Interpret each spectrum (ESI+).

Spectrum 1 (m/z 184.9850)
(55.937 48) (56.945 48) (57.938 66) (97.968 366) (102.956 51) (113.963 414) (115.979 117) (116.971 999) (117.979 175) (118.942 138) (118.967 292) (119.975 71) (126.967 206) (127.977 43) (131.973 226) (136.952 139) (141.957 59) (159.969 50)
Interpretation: Likely inorganic or metal-containing ion. Estimated probability 0.80. Retention time: 13.3 min.

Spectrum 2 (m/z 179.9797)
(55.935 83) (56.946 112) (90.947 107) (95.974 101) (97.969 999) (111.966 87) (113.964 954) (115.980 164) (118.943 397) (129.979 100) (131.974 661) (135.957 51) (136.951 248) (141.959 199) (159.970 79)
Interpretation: Likely inorganic or metal-containing ion. Estimated probability 0.80. Retention time: 13.3 min.

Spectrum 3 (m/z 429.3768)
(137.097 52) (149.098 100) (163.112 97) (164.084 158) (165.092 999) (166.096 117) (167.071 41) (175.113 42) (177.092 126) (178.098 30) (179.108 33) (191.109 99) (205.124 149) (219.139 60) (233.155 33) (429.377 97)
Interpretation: Low-mass fragments fit 163.112 C11H15O+, 137.097 C9H13O+. Formula: undetermined. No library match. Retention time: 10.6 min.

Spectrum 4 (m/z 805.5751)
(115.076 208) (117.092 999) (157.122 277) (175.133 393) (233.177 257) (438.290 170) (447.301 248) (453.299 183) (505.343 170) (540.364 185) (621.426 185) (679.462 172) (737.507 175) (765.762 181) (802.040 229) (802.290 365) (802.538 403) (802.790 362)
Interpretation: Best ion formula, uncertain: C45H83NaO8P+. Another ion of the same compound would help confirm this. Estimated probability 0.82. Retention time: 10.3 min.
Peaks: 115.076 = C6H11O2+; 117.092 = C6H13O2+; 157.122 = C9H17O2+; 175.133 = C9H19O3+; 679.462 = C37H69NaO7P+ (C8H14O lost); 737.507 = C40H75NaO8P+ (C5H8 lost)

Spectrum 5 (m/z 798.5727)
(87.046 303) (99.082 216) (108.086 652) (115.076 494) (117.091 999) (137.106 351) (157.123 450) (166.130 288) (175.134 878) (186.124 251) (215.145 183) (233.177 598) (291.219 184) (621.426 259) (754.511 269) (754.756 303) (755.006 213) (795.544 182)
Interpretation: Low-mass fragments fit 157.123 C9H17O2+, 117.091 C6H13O2+, 115.076 C6H11O2+. Formula: undetermined. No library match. Retention time: 10.3 min.

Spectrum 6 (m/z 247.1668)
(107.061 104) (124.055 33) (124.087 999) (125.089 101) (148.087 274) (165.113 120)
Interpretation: Best ion formula, uncertain: C12H19N6+. Estimated probability 0.74. Retention time: 13.1 min.
Peaks: 107.061 = C6H7N2+ (C6H12N4 lost); 124.087 = C6H10N3+ (C6H9N3 lost); 148.087 = C8H10N3+ (C4H9N3 lost); 165.113 = C8H13N4+ (C4H6N2 lost)

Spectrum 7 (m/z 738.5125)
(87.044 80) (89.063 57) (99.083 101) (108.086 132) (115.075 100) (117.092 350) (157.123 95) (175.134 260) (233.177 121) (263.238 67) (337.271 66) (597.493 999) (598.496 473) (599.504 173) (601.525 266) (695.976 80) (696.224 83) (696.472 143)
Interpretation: Best ion formula, uncertain: C41H73NO8P+. A better scan would help confirm this. Estimated probability 0.56. Retention time: 10.2 min.
Peaks: 87.044 = C4H7O2+; 115.075 = C6H11O2+; 117.092 = C6H13O2+; 157.123 = C9H17O2+; 175.134 = C12H17N+•; 233.177 = C15H23NO+•; 263.238 = C18H31O+; 337.271 = C21H37O3+; 599.504 = C39H67O4+ (C2H6NO4P lost); 696.472 = C39H69O8P+•

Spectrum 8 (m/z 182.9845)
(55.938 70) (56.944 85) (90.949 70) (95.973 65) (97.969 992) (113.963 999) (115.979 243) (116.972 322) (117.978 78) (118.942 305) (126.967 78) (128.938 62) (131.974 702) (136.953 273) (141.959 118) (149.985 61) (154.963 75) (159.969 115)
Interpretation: Likely inorganic or metal-containing ion. Estimated probability 0.80. Retention time: 13.3 min.

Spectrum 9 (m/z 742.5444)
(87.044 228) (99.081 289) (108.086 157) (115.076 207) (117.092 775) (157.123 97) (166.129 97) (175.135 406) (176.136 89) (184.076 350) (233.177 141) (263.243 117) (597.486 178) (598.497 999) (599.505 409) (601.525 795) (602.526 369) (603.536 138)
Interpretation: Best ion formula, uncertain: C41H77NO8P+. Class: Glycerophospholipids. A better scan would help confirm this. Estimated probability 0.86. Retention time: 10.1 min.
Peaks: 87.044 = C4H7O2+; 99.081 = C6H11O+; 115.076 = C6H11O2+; 117.092 = C6H13O2+; 175.135 = C12H17N+•; 184.076 = C12H10NO+; 233.177 = C15H23NO+•; 598.497 = C35H69NO4P+ (C6H8O4 lost); 599.505 = C39H67O4+ (C2H10NO4P lost); 603.536 = C39H71O4+ (C2H6NO4P lost)

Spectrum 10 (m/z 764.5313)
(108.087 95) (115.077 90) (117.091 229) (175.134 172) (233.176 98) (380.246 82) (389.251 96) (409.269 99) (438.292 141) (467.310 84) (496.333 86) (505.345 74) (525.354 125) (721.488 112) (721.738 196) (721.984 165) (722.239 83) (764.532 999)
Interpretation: Low-mass fragments fit 117.091 C6H13O2+. Formula: undetermined. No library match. Retention time: 10.5 min.

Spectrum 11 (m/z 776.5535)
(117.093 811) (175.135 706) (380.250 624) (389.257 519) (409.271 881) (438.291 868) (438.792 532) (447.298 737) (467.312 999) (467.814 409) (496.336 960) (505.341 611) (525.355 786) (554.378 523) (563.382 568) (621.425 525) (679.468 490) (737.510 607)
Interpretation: Formula: undetermined. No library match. Retention time: 11.0 min.

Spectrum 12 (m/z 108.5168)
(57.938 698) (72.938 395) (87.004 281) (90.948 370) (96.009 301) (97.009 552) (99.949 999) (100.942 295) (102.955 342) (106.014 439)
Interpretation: Likely inorganic or metal-containing ion. A better scan would help confirm this. Estimated probability 0.72. Retention time: 13.3 min.

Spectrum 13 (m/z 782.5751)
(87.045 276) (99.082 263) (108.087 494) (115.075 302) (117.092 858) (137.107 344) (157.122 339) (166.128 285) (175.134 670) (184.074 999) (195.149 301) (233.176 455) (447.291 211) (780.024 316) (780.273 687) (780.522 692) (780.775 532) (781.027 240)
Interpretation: Low-mass fragments fit 137.107 C8H13N2+, 117.092 C6H13O2+, 87.045 C4H7O2+. Formula: undetermined. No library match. Retention time: 10.7 min.

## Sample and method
Source given for the study: food metagenome
Mass spectrometer: maXis
Method: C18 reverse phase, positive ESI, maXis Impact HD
Extract: ethanol-water
Material: food
Data set: GFOP - Food - Plate1-26;28
Keywords: Food, Global FoodOmics, GFOP, Beverage
MassIVE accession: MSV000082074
